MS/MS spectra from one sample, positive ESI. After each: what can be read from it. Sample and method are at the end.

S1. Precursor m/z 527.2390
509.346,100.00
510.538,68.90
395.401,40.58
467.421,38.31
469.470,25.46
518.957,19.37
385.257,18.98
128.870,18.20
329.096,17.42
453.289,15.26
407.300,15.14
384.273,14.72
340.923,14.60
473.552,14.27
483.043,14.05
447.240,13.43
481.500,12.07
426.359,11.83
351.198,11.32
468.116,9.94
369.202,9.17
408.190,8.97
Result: Best ion formula, uncertain: C28H35N2O8+. Another ion of the same compound would help confirm this. Much of the strong signal is not assigned to this ion. It comes off at 13.8 min.

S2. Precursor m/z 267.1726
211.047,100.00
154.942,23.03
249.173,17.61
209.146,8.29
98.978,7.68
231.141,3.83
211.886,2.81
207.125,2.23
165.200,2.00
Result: Ion formula C12H28O4P+; adduct and structure open. This scan alone may not settle the call. Much of the strong signal is not assigned to this ion. It comes off at 13.5 min.

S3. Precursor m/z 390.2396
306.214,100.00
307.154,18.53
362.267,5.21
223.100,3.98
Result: Best ion formula, uncertain: C21H32N3O4+. This scan alone may not settle the call. Much of the strong signal is not assigned to this ion. It comes off at 13.2 min.

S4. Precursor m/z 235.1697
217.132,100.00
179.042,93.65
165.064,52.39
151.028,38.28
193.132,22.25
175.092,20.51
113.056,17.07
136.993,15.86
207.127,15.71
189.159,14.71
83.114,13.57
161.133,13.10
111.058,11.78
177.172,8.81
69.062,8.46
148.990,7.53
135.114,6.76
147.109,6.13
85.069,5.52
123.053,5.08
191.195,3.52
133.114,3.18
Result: Ion formula C15H23O2+; adduct and structure open. This scan alone may not settle the call. Much of the strong signal is not assigned to this ion. It comes off at 12.7 min.

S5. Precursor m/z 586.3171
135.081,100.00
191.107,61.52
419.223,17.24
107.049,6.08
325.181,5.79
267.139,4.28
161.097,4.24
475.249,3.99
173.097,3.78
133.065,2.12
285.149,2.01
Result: [M+NH4]+ of C36H40O6; best candidate, uncertain: CC(C)(c1ccc(O)cc1)c1ccc(OCC(O)COc2ccc(C(C)(C)c3ccc(OCC4CO4)cc3)cc2)cc1. Likely class: Benzene and substituted derivatives. It comes off at 13.5 min.
Fragment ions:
  107.049 C7H7O+
  135.081 C9H11O+
  161.097 C11H13O+
  191.107 C12H15O2+
  267.139 C18H19O2+
  325.181 C21H25O3+
  419.223 C27H31O4+
Chance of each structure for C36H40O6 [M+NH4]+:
  CC(C)(c1ccc(O)cc1)c1ccc(OCC(O)COc2ccc(C(C)(C)c3ccc(OCC4CO4)cc3)cc2)cc1: 0.57
  CC1(C)c2ccc(cc2)OCC(O)COc2ccc(cc2)C(C)(C)c2ccc(cc2)OCC(O)COc2ccc1cc2: 0.12
  other: 0.31

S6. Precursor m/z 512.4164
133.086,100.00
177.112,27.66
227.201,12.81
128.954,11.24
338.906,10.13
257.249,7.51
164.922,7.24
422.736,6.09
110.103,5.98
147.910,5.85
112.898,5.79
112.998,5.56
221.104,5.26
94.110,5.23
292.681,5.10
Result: Tentatively Dodecylheptaglycol, CCCCCCCCCCCCOCCOCCOCCOCCOCCOCCOCCO or a related isomer (C26H54O8, [M+NH4]+). It comes off at 13.1 min.
Fragment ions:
  133.086 C6H13O3+
  177.112 C8H17O4+
  227.201 C14H27O2+
Chance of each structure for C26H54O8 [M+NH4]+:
  Dodecylheptaglycol, CCCCCCCCCCCCOCCOCCOCCOCCOCCOCCOCCO: 0.39
  CCCCCCOCCOCCOCCOCCOCCOCCOCCOCCCCCC: 0.04
  other: 0.57

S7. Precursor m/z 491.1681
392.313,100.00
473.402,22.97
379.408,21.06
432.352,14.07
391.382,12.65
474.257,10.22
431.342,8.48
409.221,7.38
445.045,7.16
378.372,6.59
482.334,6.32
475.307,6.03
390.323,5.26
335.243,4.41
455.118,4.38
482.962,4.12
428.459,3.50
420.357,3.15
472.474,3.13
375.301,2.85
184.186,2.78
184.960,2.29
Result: Best ion formula, uncertain: C26H28NaO8+. Another ion of the same compound would help confirm this. It comes off at 13.7 min.

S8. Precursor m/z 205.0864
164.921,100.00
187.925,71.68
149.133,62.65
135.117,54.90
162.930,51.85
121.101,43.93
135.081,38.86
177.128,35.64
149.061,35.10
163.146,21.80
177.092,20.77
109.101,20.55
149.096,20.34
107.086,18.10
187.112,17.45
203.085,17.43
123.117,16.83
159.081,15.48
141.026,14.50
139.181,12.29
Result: Ion formula C12H13O3+; adduct and structure open. This scan alone may not settle the call. It comes off at 13.6 min.

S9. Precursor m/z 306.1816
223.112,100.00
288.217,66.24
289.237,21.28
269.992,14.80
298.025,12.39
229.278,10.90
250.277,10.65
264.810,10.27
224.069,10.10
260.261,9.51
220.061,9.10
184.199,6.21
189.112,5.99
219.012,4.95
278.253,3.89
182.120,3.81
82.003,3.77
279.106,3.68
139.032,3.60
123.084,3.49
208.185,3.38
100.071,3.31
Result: Best ion formula, uncertain: C16H24N3O3+. It comes off at 13.3 min.

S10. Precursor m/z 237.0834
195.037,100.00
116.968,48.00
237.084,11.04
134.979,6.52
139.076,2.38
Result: Probably not a sample metabolite as such: calcium adduct ion, CaC8H21O3S+. It comes off at 13.6 min.

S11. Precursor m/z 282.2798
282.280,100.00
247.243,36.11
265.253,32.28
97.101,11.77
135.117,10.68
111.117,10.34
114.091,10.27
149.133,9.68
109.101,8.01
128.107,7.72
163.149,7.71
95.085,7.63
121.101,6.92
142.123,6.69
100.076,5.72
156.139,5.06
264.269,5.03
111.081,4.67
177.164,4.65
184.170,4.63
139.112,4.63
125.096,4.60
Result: Tentatively the lipid FA 18:1 amide (C18H35NO, [M+H]+). It comes off at 13.2 min.
Fragment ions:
  95.085 C7H11+
  97.101 C7H13+
  100.076 C5H10NO+
  109.101 C8H13+
  111.081 C7H11O+
  111.117 C8H15+
  114.091 C6H12NO+
  121.101 C9H13+
  125.096 C8H13O+
  128.107 C7H14NO+
  135.117 C10H15+
  139.112 C9H15O+
  142.123 C8H16NO+
  149.133 C11H17+
  156.139 C9H18NO+
  184.170 C11H22NO+ loss of C7H14
  247.243 C18H31+ loss of H2O + NH3
  264.269 C18H34N+ loss of H2O
  265.253 C18H33O+ loss of NH3
  282.280 precursor

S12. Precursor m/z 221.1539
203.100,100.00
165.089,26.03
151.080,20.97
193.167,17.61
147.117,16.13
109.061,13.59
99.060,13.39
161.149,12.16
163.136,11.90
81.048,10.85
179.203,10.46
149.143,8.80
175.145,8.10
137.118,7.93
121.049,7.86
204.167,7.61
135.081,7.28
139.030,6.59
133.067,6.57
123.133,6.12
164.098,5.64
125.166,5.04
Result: Best ion formula, uncertain: C14H21O2+. Much of the strong signal is not assigned to this ion. It comes off at 13.9 min.

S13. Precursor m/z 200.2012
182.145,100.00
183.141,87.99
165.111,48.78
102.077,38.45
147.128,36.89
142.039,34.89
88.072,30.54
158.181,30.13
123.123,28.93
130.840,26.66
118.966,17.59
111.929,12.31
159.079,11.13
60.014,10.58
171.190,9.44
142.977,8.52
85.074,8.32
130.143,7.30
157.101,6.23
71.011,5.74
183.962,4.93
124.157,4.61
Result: Best ion formula, uncertain: C12H26NO+. Much of the strong signal is not assigned to this ion. It comes off at 13.0 min.

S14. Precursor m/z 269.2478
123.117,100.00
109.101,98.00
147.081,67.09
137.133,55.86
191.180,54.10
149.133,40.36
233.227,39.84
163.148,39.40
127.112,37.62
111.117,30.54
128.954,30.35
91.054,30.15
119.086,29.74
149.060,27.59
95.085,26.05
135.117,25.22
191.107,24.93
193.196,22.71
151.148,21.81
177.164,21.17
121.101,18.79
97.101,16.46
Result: Ion C17H33O2+, likely [M+H]+ of C17H32O2; structure open. It comes off at 12.9 min.
Fragment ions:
  91.054 C7H7+
  95.085 C7H11+
  97.101 C7H13+
  109.101 C8H13+
  111.117 C8H15+
  119.086 C9H11+
  121.101 C9H13+
  123.117 C9H15+
  127.112 C8H15O+
  135.117 C10H15+
  137.133 C10H17+
  151.148 C11H19+
  191.180 C14H23+ loss of C3H10O2
  193.196 C14H25+ loss of C3H8O2
  233.227 C17H29+ loss of 2 H2O

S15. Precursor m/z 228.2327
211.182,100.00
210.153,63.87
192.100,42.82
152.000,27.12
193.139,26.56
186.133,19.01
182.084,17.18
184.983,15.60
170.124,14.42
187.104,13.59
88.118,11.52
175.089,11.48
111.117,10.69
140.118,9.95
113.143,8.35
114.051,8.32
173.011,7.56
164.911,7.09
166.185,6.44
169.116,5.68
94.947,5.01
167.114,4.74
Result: Small ions: 111.117 C8H15+. It comes off at 12.9 min.

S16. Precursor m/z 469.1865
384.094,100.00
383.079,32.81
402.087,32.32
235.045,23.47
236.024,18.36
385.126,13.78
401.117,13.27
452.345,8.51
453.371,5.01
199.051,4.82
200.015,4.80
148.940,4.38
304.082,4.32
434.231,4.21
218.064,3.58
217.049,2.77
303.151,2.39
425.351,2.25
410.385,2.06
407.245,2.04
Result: Best ion formula, uncertain: C26H29O8+. This scan alone may not settle the call. Much of the strong signal is not assigned to this ion. It comes off at 13.4 min.

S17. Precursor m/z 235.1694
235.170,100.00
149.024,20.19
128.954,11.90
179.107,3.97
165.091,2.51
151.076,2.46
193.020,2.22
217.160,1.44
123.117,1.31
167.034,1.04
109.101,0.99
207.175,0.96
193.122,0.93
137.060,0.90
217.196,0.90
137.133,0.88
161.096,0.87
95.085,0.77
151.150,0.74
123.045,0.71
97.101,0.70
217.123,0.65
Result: Ion formula C15H23O2+; adduct and structure open. It comes off at 13.8 min.

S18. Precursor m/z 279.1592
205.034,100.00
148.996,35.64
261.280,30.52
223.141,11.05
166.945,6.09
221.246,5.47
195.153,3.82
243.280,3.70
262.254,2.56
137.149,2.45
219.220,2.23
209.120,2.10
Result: Ion formula C16H23O4+; adduct and structure open. This scan alone may not settle the call. Much of the strong signal is not assigned to this ion. It comes off at 13.8 min.

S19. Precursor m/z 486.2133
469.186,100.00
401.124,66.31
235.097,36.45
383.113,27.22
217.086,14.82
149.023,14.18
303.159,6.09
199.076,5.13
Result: Ion C26H32NO8+, likely [M+NH4]+ of C26H28O8; structure open. It comes off at 13.3 min.
Fragment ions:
  149.023 C8H5O3+
  199.076 C13H11O2+
  217.086 C13H13O3+
  235.097 C13H15O4+
  303.159 C18H23O4+
  383.113 C21H19O7+
  401.124 C21H21O8+ loss of C5H11N
  469.186 C26H29O8+ loss of NH3
Chance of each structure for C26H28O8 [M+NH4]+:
  CC1(C)COC(=O)c2cccc(c2)C(=O)OCC(C)(C)COC(=O)c2cccc(c2)C(=O)OC1: 0.17
  CC1(C)COC(=O)c2ccc(cc2)C(=O)OCC(C)(C)COC(=O)c2ccc(cc2)C(=O)OC1: 0.16
  O=C1OCCCCCOC(=O)c2ccc(cc2)C(=O)OCCCCCOC(=O)c2ccc1cc2: 0.15
  CC1(C)COC(=O)c2ccccc2C(=O)OCC(C)(C)COC(=O)c2ccccc2C(=O)OC1: 0.04
  other: 0.48

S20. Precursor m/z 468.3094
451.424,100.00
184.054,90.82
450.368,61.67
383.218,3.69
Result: Best ion formula, uncertain: C22H47NO7P+. This scan alone may not settle the call. Much of the strong signal is not assigned to this ion. It comes off at 13.1 min.

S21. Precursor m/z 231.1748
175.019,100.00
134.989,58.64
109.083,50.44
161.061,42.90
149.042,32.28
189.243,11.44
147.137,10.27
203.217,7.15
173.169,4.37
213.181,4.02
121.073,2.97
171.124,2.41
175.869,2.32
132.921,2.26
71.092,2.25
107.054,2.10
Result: Ion formula C16H23O+; adduct and structure open. This scan alone may not settle the call. Much of the strong signal is not assigned to this ion. It comes off at 13.0 min.

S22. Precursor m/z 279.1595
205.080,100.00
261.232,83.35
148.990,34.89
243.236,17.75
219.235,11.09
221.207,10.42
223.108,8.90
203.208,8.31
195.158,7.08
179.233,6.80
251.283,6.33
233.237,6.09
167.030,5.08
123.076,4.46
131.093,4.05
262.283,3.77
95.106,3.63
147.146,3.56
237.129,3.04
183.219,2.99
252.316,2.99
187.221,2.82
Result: Ion formula C16H23O4+; adduct and structure open. This scan alone may not settle the call. Much of the strong signal is not assigned to this ion. It comes off at 12.8 min.

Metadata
Organism: Homo sapiens
Mass spectrometer: LTQ Orbitrap Velos
Time: 0 hours
Treatment: icMERS-CoV infection
Method: lipidomics, positive mode
Material: Calu-3 2B4 cells
Project: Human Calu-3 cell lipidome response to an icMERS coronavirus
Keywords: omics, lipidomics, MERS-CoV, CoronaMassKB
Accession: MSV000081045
